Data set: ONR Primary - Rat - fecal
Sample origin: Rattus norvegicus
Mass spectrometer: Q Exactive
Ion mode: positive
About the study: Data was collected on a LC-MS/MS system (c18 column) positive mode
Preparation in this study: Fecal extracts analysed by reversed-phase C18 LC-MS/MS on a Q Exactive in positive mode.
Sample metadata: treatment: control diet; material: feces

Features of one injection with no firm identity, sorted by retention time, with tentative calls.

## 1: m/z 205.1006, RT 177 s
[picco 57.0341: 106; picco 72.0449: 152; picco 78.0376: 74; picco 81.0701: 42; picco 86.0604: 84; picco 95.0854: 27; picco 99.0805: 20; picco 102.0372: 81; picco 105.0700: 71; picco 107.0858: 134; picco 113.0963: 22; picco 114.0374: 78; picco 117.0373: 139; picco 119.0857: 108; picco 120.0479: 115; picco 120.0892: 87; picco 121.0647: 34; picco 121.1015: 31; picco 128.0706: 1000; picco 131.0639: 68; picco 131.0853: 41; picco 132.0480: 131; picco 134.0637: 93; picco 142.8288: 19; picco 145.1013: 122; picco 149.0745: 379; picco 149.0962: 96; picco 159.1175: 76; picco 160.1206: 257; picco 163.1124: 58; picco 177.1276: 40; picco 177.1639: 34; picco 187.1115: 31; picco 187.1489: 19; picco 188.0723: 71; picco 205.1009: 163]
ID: Likely formula C8H16N2O2S ([M+H]+, ion C8H17N2O2S+). Class: Carboxylic acids and derivatives.
Fragment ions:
- m/z 57.0341 C3H5O+
- m/z 72.0449 C3H6NO+
- m/z 78.0376 C2H8NS+
- m/z 81.0701 C6H9+
- m/z 86.0604 C4H8NO+
- m/z 102.0372 C4H8NS+
- m/z 105.0700 C8H9+
- m/z 107.0858 C8H11+
- m/z 114.0374 C5H8NS+
- m/z 117.0373 C5H9OS+
- m/z 120.0479 C4H10NOS+
- m/z 128.0706 C6H10NO2+
- m/z 131.0639 C5H11N2S+
- m/z 132.0480 C5H10NOS+
- m/z 134.0637 C5H12NOS+
- m/z 149.0745 C5H13N2OS+
- m/z 205.1009 precursor
Possible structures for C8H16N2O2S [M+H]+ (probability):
- CCC(=O)NCCC(=O)NCCS (in silico) (15%)
- none of these (85%)

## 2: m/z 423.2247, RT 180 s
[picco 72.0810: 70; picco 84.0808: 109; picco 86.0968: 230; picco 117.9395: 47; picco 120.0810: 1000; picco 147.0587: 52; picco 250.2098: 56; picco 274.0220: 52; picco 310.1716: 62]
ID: Likely formula C20H30N4O6 ([M+H]+, ion C20H31N4O6+). Class: Polypeptides. This scan alone may not settle the call.
Fragment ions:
- m/z 72.0810 C4H10N+
- m/z 84.0808 C5H10N+
- m/z 86.0968 C5H12N+
- m/z 120.0810 C8H10N+

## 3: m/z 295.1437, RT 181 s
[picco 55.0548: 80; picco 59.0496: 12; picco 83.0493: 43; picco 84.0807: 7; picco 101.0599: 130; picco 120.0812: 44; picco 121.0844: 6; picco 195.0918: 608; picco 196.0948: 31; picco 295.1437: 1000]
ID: Tentatively 5-(2-phenylbenzimidazol-1-yl)pentanoic acid, O=C(O)CCCCn1c(-c2ccccc2)nc2ccccc21 (C18H18N2O2, [M+H]+).
Fragment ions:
- m/z 55.0548 C4H7+
- m/z 83.0493 C5H7O+
- m/z 101.0599 C5H9O2+
- m/z 120.0812 C8H10N+
- m/z 195.0918 C13H11N2+
- m/z 295.1437 precursor
Possible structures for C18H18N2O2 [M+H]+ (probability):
- 5-(2-phenylbenzimidazol-1-yl)pentanoic acid, O=C(O)CCCCn1c(-c2ccccc2)nc2ccccc21 (62%)
- 5-(acridin-9-ylamino)pentanoic acid, O=C(O)CCCCNc1c2ccccc2nc2ccccc12 (3%)
- none of these (35%)

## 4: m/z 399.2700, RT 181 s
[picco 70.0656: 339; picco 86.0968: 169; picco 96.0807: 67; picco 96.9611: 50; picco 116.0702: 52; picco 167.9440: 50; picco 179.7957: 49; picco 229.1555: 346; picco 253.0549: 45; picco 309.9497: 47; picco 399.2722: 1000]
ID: Low-mass fragments fit 116.0702 C5H10NO2+, 96.0807 C6H10N+, 86.0968 C5H12N+, 70.0656 C4H8N+. Possible markers: 86.0968 (leucine or isoleucine immonium), 70.0656 (proline immonium).

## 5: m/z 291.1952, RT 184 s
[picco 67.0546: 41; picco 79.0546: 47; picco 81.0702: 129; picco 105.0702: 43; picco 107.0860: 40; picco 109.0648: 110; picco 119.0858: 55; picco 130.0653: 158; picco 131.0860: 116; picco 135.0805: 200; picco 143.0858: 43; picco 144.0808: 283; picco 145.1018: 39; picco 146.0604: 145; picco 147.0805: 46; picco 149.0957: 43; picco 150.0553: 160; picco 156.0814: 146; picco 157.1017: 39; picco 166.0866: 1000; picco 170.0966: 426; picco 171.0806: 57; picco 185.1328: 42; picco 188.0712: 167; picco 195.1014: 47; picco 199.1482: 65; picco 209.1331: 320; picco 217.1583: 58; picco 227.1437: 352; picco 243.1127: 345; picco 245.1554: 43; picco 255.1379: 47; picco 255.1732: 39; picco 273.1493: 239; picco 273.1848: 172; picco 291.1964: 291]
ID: Composition C18H27O3+; not identified further. This scan alone may not settle the call. Some main peaks are unassigned, so the spectrum may be mixed.

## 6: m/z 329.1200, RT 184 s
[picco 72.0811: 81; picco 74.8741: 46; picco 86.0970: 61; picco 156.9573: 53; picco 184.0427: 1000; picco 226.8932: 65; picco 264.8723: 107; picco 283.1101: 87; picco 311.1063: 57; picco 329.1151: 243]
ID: Candidate ion formulas, none certain: C20H14FN4+ (score 0.67, explains 59%). Top candidate: [M+H]+ of C20H13FN4. Low-mass fragments fit 86.0970 C5H12N+, 72.0811 C4H10N+.

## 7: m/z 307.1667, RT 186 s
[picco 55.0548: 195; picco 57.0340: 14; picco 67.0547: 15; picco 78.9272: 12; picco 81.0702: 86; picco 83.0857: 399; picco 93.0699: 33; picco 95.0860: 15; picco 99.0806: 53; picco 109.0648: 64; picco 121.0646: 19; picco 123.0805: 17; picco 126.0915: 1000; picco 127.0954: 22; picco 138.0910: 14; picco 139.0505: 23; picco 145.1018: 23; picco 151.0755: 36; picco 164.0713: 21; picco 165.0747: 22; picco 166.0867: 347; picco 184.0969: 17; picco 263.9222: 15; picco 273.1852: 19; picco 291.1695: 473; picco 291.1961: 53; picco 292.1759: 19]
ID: Tentative composition C16H23N2O4+. This scan alone may not settle the call.
Fragment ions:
- m/z 55.0548 C4H7+
- m/z 81.0702 C6H9+
- m/z 83.0857 C6H11+
- m/z 99.0806 C6H11O+
- m/z 109.0648 C7H9O+
- m/z 126.0915 C7H12NO+
- m/z 166.0867 C9H12NO2+

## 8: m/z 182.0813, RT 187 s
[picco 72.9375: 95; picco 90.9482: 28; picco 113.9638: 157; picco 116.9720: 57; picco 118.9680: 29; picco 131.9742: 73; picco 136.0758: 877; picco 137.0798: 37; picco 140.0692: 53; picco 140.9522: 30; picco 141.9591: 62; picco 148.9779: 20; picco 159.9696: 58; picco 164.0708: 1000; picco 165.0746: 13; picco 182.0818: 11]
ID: Likely formula C9H11NO3 ([M+H]+, ion C9H12NO3+).
Fragment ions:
- m/z 136.0758 C8H10NO+
- m/z 164.0708 C9H10NO2+
- m/z 182.0818 precursor
Possible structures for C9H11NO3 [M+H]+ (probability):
- Tyrosine, NC(Cc1ccc(O)cc1)C(=O)O (13%)
- none of these (87%)

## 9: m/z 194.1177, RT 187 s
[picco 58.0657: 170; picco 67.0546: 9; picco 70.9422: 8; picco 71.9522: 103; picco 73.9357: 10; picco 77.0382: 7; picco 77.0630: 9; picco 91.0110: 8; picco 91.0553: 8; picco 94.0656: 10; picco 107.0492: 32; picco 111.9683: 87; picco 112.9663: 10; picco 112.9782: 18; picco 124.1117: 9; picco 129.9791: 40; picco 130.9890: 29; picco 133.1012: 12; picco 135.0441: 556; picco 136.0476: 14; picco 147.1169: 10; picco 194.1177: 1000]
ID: Likely formula C11H16NO2 ([M]+, ion C11H16NO2+).
Fragment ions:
- m/z 58.0657 C3H8N+
- m/z 107.0492 C7H7O+
- m/z 135.0441 C8H7O2+
- m/z 194.1177 precursor
Possible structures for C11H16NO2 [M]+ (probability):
- (4-carboxyphenyl)methyl-trimethylazanium, C[N+](C)(C)Cc1ccc(C(=O)O)cc1 (48%)
- (3-carboxyphenyl)methyl-trimethylazanium, C[N+](C)(C)Cc1cccc(C(=O)O)c1 (3%)
- none of these (49%)

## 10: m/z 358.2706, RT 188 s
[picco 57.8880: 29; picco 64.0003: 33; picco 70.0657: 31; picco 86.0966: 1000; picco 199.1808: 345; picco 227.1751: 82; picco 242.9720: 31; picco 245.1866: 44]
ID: Likely formula C18H35N3O4 ([M+H]+, ion C18H36N3O4+).
Fragment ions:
- m/z 86.0966 C5H12N+
- m/z 199.1808 C11H23N2O+
- m/z 227.1751 C12H23N2O2+
- m/z 245.1866 C12H25N2O3+
Possible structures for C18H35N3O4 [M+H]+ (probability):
- Leu-leu-leu, CC(C)CC(N)C(=O)NC(CC(C)C)C(=O)NC(CC(C)C)C(=O)O (15%)
- Ile-Ile-Ile, CCC(C)C(N)C(=O)NC(C(=O)NC(C(=O)O)C(C)CC)C(C)CC (4%)
- none of these (81%)

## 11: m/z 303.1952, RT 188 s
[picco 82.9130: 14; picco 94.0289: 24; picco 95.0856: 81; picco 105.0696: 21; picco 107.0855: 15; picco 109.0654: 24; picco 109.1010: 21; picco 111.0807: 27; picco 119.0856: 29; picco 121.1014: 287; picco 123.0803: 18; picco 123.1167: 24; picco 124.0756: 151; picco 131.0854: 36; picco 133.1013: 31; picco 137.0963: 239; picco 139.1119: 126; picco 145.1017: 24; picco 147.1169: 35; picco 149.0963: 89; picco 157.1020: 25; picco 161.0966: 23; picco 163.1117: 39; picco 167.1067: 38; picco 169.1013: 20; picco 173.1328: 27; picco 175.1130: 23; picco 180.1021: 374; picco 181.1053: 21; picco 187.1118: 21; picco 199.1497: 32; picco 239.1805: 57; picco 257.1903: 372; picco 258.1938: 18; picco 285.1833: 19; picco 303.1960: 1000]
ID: Composition C19H27O3+; not identified further.
Fragment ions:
- m/z 95.0856 C7H11+
- m/z 105.0696 C8H9+
- m/z 107.0855 C8H11+
- m/z 109.0654 C7H9O+
- m/z 109.1010 C8H13+
- m/z 111.0807 C7H11O+
- m/z 119.0856 C9H11+
- m/z 121.1014 C9H13+
- m/z 123.0803 C8H11O+
- m/z 123.1167 C9H15+
- m/z 131.0854 C10H11+
- m/z 133.1013 C10H13+
- m/z 137.0963 C9H13O+
- m/z 139.1119 C9H15O+
- m/z 145.1017 C11H13+
- m/z 147.1169 C11H15+
- m/z 149.0963 C10H13O+
- m/z 157.1020 C12H13+
- m/z 161.0966 C11H13O+
- m/z 163.1117 C11H15O+
- m/z 167.1067 C10H15O2+
- m/z 169.1013 C13H13+
- m/z 173.1328 C13H17+
- m/z 187.1118 C13H15O+
- m/z 239.1805 C18H23+
- m/z 257.1903 C18H25O+
- m/z 303.1960 precursor
Possible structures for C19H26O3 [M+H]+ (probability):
- CC12CCCC3(OC1=O)C2CCC12CC(=O)C(CCC13C)C2 (10%)
- CC1(C(=O)O)CCCC2(C)C3=CCC4CC3(CCC12)CC4=O (10%)
- Allethrin, C=CCC1=C(C)C(OC(=O)C2C(C=C(C)C)C2(C)C)CC1=O (7%)
- CC12CCCC3(COC1=O)C1CCC4CC1(CCC23)CC4=O (4%)
- none of these (69%)

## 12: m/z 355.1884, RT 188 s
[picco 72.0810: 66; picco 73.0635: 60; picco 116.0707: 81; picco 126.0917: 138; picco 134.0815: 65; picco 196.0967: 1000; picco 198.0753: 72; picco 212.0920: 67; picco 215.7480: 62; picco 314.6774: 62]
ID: Low-mass fragments fit 134.0815 C5H12NO3+, 126.0917 C7H12NO+, 116.0707 C5H10NO2+, 72.0810 C4H10N+.

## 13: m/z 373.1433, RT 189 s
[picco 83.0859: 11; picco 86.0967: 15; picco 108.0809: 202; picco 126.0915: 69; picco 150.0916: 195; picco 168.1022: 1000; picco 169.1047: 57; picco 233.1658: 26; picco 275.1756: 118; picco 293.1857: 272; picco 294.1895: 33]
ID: Candidate ion formulas, none certain: C16H25N2O6S+ (score 0.16, explains 95%). Low-mass fragments fit 150.0916 C9H12NO+, 126.0915 C7H12NO+, 108.0809 C7H10N+.

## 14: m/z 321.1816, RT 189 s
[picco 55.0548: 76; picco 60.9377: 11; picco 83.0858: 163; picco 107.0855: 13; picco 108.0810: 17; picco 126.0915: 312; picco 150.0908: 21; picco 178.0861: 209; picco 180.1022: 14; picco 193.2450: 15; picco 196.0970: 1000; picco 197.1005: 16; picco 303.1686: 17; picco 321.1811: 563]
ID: Tentative composition C17H25N2O4+.
Fragment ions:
- m/z 55.0548 C4H7+
- m/z 83.0858 C6H11+
- m/z 126.0915 C7H12NO+
- m/z 178.0861 C10H12NO2+
- m/z 196.0970 C10H14NO3+
- m/z 321.1811 precursor

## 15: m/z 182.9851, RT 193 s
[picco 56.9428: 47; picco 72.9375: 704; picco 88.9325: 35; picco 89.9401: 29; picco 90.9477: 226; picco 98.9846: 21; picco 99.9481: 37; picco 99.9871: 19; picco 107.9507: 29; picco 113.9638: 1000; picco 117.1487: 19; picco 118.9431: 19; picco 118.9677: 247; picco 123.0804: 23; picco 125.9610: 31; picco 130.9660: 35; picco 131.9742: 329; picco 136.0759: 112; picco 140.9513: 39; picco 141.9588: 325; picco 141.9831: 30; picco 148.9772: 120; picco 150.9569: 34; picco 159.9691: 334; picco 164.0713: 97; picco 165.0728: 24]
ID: Likely inorganic or metal-containing ion.

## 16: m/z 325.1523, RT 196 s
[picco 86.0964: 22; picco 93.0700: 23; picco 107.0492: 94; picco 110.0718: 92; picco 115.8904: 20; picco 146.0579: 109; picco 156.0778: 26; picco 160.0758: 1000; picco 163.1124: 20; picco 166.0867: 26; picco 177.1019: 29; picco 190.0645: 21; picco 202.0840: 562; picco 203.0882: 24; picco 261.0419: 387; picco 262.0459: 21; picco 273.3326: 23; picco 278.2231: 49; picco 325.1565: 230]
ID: Tentative composition C17H22N2NaO3+. This scan alone may not settle the call.
Fragment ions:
- m/z 107.0492 C7H7O+
- m/z 146.0579 C7H9NNaO+
- m/z 160.0758 C10H10NO+
- m/z 202.0840 C10H13NNaO2+
